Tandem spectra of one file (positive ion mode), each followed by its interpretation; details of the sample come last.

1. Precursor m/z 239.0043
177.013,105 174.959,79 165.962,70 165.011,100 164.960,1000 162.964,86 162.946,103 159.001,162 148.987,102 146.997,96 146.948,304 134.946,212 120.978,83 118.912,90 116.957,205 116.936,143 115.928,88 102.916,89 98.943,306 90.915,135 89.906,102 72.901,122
Reads as inorganic or metal-containing ion. Retention 19 s.

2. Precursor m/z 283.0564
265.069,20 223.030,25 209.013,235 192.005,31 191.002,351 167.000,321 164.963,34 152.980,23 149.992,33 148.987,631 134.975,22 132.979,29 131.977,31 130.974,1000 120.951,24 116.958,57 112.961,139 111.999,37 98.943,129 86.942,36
Reads as inorganic or metal-containing ion. Retention 39 s.

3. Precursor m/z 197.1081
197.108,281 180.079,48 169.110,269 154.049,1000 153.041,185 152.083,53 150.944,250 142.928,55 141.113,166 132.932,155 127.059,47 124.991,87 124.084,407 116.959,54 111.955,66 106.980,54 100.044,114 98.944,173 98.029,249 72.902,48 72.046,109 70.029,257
No annotation. Retention 48 s.

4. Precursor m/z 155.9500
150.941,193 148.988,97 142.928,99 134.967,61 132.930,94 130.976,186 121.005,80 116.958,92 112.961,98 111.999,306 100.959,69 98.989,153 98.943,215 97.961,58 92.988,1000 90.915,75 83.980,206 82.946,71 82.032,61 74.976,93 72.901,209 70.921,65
Reads as inorganic or metal-containing ion. Retention 50 s.

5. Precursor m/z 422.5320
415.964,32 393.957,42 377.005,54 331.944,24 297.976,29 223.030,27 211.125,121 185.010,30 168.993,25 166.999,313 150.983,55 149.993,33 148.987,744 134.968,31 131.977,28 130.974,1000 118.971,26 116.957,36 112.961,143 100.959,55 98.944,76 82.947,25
Reads as inorganic or metal-containing ion. Retention 58 s.

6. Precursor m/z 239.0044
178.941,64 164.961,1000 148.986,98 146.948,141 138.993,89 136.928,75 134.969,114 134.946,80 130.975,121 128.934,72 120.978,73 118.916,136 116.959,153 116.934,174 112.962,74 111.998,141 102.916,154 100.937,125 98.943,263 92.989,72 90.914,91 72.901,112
Reads as inorganic or metal-containing ion. Retention 62 s.

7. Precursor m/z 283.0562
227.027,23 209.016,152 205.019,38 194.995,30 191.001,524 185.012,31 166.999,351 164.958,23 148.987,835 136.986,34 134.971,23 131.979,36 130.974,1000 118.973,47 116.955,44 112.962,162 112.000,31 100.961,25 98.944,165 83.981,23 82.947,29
Reads as inorganic or metal-containing ion. Retention 73 s.

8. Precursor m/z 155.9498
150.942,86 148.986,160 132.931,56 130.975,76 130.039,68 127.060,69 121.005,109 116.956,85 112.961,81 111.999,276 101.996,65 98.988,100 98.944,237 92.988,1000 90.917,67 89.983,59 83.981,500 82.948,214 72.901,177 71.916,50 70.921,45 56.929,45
Reads as inorganic or metal-containing ion. Retention 76 s.

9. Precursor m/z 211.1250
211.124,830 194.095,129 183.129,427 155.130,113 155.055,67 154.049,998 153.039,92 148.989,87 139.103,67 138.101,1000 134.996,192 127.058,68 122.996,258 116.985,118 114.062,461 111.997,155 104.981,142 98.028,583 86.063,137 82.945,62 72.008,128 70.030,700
Losses from the precursor: CO to 183.129. Retention 79 s.

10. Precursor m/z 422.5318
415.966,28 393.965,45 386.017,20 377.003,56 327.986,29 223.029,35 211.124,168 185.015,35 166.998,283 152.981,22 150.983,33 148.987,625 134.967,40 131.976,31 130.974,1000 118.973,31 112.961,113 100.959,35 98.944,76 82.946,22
Reads as inorganic or metal-containing ion. Retention 93 s.

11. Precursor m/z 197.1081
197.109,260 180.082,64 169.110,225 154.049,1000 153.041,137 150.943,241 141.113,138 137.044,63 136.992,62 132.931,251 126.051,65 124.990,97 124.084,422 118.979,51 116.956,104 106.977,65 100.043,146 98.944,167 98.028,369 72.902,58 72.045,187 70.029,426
Unknown. Retention 124 s.

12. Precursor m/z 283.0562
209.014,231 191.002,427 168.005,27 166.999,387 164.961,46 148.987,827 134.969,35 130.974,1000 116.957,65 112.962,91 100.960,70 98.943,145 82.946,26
Reads as inorganic or metal-containing ion. Retention 129 s.

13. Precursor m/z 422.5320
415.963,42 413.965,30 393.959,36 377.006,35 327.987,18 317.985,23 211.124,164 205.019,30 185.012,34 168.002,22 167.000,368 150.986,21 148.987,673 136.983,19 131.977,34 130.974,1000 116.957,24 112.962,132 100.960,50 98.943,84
Reads as inorganic or metal-containing ion. Retention 133 s.

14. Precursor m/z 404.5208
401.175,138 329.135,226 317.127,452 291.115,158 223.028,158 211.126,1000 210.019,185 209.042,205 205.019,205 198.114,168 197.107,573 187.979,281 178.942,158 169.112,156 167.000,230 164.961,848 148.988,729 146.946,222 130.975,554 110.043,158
Reads as inorganic or metal-containing ion. This scan alone may not settle the call. Retention 143 s.

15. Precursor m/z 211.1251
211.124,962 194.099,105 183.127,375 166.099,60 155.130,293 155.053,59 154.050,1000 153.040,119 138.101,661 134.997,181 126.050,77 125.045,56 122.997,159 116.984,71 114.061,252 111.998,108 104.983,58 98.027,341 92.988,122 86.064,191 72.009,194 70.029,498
Unassigned. Retention 151 s.

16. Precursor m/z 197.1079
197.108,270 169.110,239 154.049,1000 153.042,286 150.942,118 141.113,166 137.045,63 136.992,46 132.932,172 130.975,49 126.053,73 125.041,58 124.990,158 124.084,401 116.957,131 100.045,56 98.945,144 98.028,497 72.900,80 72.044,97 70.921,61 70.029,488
Not annotated. Retention 162 s.

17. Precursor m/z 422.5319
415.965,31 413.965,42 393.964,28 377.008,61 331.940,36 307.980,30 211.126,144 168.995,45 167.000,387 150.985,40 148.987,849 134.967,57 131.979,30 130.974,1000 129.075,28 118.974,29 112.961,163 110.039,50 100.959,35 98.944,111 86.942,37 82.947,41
Reads as inorganic or metal-containing ion. Retention 172 s.

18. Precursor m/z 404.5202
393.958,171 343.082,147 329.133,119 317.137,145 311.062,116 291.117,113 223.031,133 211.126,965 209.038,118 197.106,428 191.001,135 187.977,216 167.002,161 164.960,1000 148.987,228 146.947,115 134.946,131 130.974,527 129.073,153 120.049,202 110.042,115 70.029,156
Reads as inorganic or metal-containing ion. This scan alone may not settle the call. Retention 184 s.

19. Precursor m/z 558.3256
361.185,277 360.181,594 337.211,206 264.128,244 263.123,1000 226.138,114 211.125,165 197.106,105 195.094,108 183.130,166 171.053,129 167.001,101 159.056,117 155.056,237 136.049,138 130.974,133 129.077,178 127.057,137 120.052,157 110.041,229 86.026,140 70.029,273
Small ions: 70.029 C3H4NO+. Retention 184 s.

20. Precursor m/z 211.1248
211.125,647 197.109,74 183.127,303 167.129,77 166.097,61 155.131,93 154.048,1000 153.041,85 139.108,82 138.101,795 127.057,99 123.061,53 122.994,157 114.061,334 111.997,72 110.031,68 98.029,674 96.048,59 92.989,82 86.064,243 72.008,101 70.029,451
Not annotated. Retention 190 s.

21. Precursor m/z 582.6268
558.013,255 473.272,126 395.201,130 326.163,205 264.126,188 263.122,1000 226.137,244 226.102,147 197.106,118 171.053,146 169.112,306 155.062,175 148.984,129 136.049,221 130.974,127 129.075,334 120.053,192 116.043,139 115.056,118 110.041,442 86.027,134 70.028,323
Small ions: 70.028 C3H4NO+. Retention 202 s.

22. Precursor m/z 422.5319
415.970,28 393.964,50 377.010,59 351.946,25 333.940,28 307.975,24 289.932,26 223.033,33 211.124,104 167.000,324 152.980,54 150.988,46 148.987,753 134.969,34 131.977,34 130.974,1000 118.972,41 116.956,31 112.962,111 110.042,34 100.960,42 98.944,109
Reads as inorganic or metal-containing ion. Retention 211 s.

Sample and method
Mass spectrometer: impact HD
Run type: pooled QC
Study: Human Skin Microbiome Isolates
Keywords: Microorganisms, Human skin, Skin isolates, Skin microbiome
